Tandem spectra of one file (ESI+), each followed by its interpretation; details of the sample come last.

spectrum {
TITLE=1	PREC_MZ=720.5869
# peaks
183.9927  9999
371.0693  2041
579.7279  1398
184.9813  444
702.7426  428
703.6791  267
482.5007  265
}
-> Best ion formula, uncertain: C40H83NO7P+. RT = 60.1 min

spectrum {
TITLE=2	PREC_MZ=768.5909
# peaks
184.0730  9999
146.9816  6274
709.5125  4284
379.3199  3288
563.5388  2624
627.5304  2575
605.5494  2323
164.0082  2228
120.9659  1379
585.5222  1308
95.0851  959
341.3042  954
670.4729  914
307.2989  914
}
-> Small ions: 95.0851 C7H11+. RT = 60.1 min

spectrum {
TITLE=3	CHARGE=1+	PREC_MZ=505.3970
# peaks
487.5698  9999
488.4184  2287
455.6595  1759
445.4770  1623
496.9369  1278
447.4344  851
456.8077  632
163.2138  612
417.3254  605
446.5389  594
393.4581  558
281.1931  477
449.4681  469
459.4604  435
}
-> Best ion formula, uncertain: C30H53N2O4+. This scan alone may not settle the call. RT = 59.8 min

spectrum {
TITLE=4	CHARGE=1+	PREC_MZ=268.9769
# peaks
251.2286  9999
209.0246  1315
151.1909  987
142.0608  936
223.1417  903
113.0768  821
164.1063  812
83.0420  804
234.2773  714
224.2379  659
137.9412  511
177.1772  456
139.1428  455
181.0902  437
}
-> Likely inorganic or metal-containing ion. This scan alone may not settle the call. Confidence 0.78. RT = 58.8 min

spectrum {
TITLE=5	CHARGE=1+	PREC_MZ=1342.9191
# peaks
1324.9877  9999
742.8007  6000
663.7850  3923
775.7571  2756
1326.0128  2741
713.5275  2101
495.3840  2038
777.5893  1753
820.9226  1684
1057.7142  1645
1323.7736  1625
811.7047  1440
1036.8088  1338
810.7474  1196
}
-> Best ion formula, uncertain: C84H130NO8P2+. Another ion of the same compound would help confirm this. Much of the strong signal is not assigned to this ion. RT = 58.8 min

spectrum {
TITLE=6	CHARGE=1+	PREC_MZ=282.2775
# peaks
282.2786  9999 = C18H36NO+ precursor
247.2417  3401 = C18H31+ (loss of H2O + NH3)
265.2523  3069 = C18H33O+ (loss of NH3)
97.1008  1163 = C7H13+
135.1167  1130 = C10H15+
114.0911  991 = C6H12NO+
149.1324  975 = C11H17+
111.1165  857 = C8H15+
128.1068  818 = C7H14NO+
95.0852  759 = C7H11+
109.1009  688 = C8H13+
163.1480  683
121.1010  608 = C9H13+
142.1225  568 = C8H16NO+
}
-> A weak lead: FA 18:1 amide, C18H35NO, [M+H]+. Confidence 0.61. RT = 59.8 min

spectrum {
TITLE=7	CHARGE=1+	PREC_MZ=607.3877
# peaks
495.2651  9999 = C30H40O4P+
551.3274  2663 = C34H48O4P+ (loss of C4H8)
439.2028  2416 = C26H32O4P+
607.3892  236 = C38H56O4P+ precursor
383.1411  224
}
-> C38H56O4P+; most likely C38H55O4P as [M+H]+. No structure assigned. Class: Organic phosphoric acids and derivatives. Confidence 0.88. RT = 59.0 min.
Possible structures for C38H55O4P [M+H]+ (probability): 0.16 CC(C)(C)c1ccc(OP(=O)(Oc2ccc(C(C)(C)C)cc2C(C)(C)C)Oc2ccc(C(C)(C)C)cc2C(C)(C)C)cc1 (in silico) | 0.04 (2-tert-butylphenyl) bis(2,4-ditert-butylphenyl) phosphate, CC(C)(C)c1ccc(OP(=O)(Oc2ccccc2C(C)(C)C)Oc2ccc(C(C)(C)C)cc2C(C)(C)C)c(C(C)(C)C)c1 | 0.80 none of these

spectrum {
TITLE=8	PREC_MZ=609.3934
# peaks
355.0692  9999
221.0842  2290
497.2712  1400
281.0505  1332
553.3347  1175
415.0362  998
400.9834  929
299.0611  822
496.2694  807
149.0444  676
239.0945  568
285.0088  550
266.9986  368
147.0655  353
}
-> Precursor loses C4H8 to 553.3347. Small ions: 149.0444 C5H9O5+. RT = 59.0 min

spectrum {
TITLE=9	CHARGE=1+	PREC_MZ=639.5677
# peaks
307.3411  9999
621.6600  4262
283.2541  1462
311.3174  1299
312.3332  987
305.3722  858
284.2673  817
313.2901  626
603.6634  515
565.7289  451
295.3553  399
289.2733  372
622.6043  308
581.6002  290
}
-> Best ion formula, uncertain: C43H75O3+. This scan alone may not settle the call. Much of the strong signal is not assigned to this ion. RT = 60.2 min

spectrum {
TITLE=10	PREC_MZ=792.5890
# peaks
406.3225  9999
432.3277  4731
607.6046  4191
387.2979  3964
774.6667  1842
651.6100  1529
183.9655  1077
733.5762  984
361.2676  846
606.6263  787
605.5988  619 = C44H77+
668.6357  377
184.9686  337
308.3096  282
}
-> Best ion formula, uncertain: C46H83NO7P+. This scan alone may not settle the call. Confidence 0.78. RT = 59.9 min

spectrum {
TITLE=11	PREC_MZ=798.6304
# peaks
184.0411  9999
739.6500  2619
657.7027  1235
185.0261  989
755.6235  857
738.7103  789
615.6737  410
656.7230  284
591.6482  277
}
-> Best ion formula, uncertain: C46H89NO7P+. This scan alone may not settle the call. RT = 59.2 min

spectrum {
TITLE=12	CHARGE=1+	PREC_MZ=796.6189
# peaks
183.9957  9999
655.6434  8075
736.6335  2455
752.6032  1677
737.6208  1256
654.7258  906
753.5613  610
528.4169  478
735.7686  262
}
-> Best ion formula, uncertain: C46H87NO7P+. This scan alone may not settle the call. RT = 59.0 min

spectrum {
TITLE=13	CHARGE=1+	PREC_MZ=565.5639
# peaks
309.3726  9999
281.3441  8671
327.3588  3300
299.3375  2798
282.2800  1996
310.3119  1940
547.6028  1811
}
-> Ion formula C36H73N2O2+; adduct and structure open. This scan alone may not settle the call. Much of the strong signal is not assigned to this ion. RT = 60.2 min

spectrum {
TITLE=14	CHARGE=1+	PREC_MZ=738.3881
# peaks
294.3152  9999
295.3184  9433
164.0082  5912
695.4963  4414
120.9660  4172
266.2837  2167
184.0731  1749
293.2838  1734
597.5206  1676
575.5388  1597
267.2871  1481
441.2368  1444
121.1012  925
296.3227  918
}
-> Small ions: 121.1012 C9H13+. RT = 59.4 min

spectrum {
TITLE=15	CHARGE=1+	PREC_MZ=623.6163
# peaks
299.3053  9999 = C18H39N2O+
327.3364  9970 = C20H43N2O+
310.3097  9491 = C20H40NO+
282.2787  9364 = C18H36NO+
309.3261  5224 = C20H41N2+
281.2945  5073 = C18H37N2+
565.5657  4577 = C36H73N2O2+ (loss of C2H6N2)
300.3080  2043
566.5712  1809
296.2934  1786
283.2816  1415
328.3397  1395
357.3473  1191 = C21H45N2O2+
311.3138  1151
}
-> Best ion formula, uncertain: C38H79N4O2+. This scan alone may not settle the call. Confidence 0.72. RT = 60.2 min.
Possible structures for C38H78N4O2 [M+H]+ (probability): 0.27 CCCCCCCCCCCCCCCC(=O)NCCNCCNCCNC(=O)CCCCCCCCCCCCCCC | 0.73 none of these

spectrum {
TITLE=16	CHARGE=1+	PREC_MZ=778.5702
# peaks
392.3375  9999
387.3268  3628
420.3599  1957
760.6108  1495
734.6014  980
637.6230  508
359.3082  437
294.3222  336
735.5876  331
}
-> Ion formula C45H81NO7P+; adduct and structure open. This scan alone may not settle the call. RT = 59.4 min

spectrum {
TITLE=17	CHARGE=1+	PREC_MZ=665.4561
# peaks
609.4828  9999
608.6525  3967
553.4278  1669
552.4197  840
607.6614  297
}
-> Best ion formula, uncertain: C42H64O4P+. The selected precursor is its M+2 isotope peak. RT = 58.8 min

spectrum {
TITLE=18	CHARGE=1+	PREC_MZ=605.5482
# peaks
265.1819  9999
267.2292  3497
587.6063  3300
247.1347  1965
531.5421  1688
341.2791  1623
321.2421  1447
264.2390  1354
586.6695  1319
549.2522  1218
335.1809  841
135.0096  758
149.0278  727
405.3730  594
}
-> Best ion formula, uncertain: C39H73O4+. This scan alone may not settle the call. RT = 60.0 min

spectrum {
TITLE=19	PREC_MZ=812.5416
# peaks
184.0731  9999 = C5H15NO4P+
207.9980  7958
628.5345  2920
146.9817  2751
605.5500  2632 = C39H73O4+
627.5319  2131 = C41H71O4+
752.5261  1944
629.5381  1268
753.5303  1106 = C42H76NO8P+•
606.5528  1015
185.0767  673
120.9660  572
607.5569  466
725.5082  398
}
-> Probably PS 38:4, C44H78NO10P, as [M+H]+. Confidence 0.90. RT = 59.9 min

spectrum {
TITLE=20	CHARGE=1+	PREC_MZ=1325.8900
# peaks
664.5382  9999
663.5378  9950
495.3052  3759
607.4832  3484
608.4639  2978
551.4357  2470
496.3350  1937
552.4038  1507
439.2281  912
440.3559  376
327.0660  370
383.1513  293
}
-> Best ion formula, uncertain: C84H127O8P2+. Another ion of the same compound would help confirm this. Much of the strong signal is not assigned to this ion. RT = 59.0 min

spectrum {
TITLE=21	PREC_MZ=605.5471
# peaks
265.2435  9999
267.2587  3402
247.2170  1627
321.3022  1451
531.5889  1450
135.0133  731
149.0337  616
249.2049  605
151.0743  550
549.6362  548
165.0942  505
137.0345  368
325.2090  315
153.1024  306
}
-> Best ion formula, uncertain: C39H73O4+. This scan alone may not settle the call. RT = 58.9 min

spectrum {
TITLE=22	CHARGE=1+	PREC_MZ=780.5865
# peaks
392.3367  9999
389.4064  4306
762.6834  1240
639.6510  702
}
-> Best ion formula, uncertain: C45H83NO7P+. RT = 60.1 min

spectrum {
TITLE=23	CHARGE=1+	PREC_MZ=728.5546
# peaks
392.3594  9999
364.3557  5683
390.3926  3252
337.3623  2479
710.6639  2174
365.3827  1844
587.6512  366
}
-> Best ion formula, uncertain: C41H79NO7P+. This scan alone may not settle the call. RT = 58.9 min

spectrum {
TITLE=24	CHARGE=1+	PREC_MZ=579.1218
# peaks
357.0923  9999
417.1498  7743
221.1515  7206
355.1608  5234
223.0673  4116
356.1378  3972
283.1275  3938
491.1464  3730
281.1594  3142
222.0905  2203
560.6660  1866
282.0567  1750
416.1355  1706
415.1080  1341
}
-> Likely siloxane background ion. This scan alone may not settle the call. Confidence 0.93. RT = 58.8 min

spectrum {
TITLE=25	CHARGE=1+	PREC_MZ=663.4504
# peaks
495.2650  9999 = C30H40O4P+
551.3273  7406 = C34H48O4P+
607.3899  2125 = C38H56O4P+ (loss of C4H8)
439.2028  1326 = C26H32O4P+
663.4526  200 = C42H64O4P+ precursor
}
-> Likely Tris(2,4-di-tert-butylphenyl)phosphate, CC(C)(C)c1ccc(OP(=O)(Oc2ccc(C(C)(C)C)cc2C(C)(C)C)Oc2ccc(C(C)(C)C)cc2C(C)(C)C)c(C(C)(C)C)c1 or a close isomer (C42H63O4P, [M+H]+). Class: Organic phosphoric acids and derivatives. Confidence 0.75. RT = 59.7 min.
Possible structures for C42H63O4P [M+H]+ (probability): 0.40 Tris(2,4-di-tert-butylphenyl)phosphate, CC(C)(C)c1ccc(OP(=O)(Oc2ccc(C(C)(C)C)cc2C(C)(C)C)Oc2ccc(C(C)(C)C)cc2C(C)(C)C)c(C(C)(C)C)c1 | 0.04 tris(3,5-ditert-butylphenyl) phosphate, CC(C)(C)c1cc(OP(=O)(Oc2cc(C(C)(C)C)cc(C(C)(C)C)c2)Oc2cc(C(C)(C)C)cc(C(C)(C)C)c2)cc(C(C)(C)C)c1 | 0.56 none of these

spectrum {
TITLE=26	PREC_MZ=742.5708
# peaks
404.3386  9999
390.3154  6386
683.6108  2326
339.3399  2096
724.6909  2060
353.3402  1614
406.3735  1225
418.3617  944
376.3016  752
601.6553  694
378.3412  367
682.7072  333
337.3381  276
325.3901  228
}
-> Best ion formula, uncertain: C42H81NO7P+. RT = 59.4 min

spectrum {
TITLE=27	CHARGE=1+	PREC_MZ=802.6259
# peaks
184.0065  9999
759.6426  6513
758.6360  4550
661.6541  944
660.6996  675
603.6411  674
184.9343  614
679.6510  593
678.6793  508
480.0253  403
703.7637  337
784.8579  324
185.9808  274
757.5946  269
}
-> Best ion formula, uncertain: C45H89NO8P+. This scan alone may not settle the call. RT = 59.6 min

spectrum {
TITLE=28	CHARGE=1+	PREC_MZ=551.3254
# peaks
495.2652  9999 = C30H40O4P+ (loss of C4H8)
439.2030  5361 = C26H32O4P+
383.1406  1180 = C22H24O4P+
551.3281  630 = C34H48O4P+ precursor
282.2788  254
296.2947  250
496.2660  226
}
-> [M+H]+ of C34H47O4P; best candidate, uncertain: bis(2,4-ditert-butylphenyl) phenyl phosphate, CC(C)(C)c1ccc(OP(=O)(Oc2ccccc2)Oc2ccc(C(C)(C)C)cc2C(C)(C)C)c(C(C)(C)C)c1. Class: Organic phosphoric acids and derivatives. Confidence 0.54. RT = 58.9 min.
Possible structures for C34H47O4P [M+H]+ (probability): 0.54 bis(2,4-ditert-butylphenyl) phenyl phosphate, CC(C)(C)c1ccc(OP(=O)(Oc2ccccc2)Oc2ccc(C(C)(C)C)cc2C(C)(C)C)c(C(C)(C)C)c1 | 0.46 none of these

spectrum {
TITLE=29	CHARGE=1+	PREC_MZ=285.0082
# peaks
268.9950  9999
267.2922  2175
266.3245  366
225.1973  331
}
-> Likely siloxane background ion. This scan alone may not settle the call. Confidence 0.93. RT = 58.8 min

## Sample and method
Species: Homo sapiens
Acquired on: LTQ Orbitrap Velos
Preparation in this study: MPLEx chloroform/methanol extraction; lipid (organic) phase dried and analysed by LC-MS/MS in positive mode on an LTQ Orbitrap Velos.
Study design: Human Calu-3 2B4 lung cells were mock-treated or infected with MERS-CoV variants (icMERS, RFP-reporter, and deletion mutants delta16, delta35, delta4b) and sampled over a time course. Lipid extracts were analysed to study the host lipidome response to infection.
This injection: material: Calu-3 2B4 cells; treatment: MERS-CoV delta4b mutant infection; method: lipidomics, positive mode; time: 3 hours
Title: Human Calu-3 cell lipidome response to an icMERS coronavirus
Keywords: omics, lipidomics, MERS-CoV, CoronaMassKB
